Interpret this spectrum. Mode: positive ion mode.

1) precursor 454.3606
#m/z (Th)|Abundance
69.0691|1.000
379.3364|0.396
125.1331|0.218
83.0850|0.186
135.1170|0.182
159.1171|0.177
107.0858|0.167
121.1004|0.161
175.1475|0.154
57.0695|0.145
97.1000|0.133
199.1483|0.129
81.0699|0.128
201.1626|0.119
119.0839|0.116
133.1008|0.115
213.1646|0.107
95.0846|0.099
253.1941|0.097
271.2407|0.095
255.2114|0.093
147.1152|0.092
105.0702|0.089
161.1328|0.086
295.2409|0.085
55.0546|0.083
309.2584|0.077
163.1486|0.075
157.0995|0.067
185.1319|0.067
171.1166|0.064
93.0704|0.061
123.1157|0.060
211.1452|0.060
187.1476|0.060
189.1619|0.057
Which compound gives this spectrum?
Small ions: 171.1166 C13H15+, 163.1486 C12H19+, 161.1328 C12H17+, 159.1171 C12H15+, 135.1170 C10H15+, 133.1008 C10H13+, 125.1331 C9H17+, 121.1004 C9H13+, 107.0858 C8H11+, 105.0702 C8H9+, 97.1000 C7H13+, 93.0704 C7H9+, 83.0850 C6H11+, 81.0699 C6H9+, 69.0691 C5H9+, 57.0695 C4H9+, 55.0546 C4H7+. Eluted at 9.1 min.

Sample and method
Organism: Penicillium atrosanguineum
MS platform: 6545 Q-TOF LC/MS
Preparation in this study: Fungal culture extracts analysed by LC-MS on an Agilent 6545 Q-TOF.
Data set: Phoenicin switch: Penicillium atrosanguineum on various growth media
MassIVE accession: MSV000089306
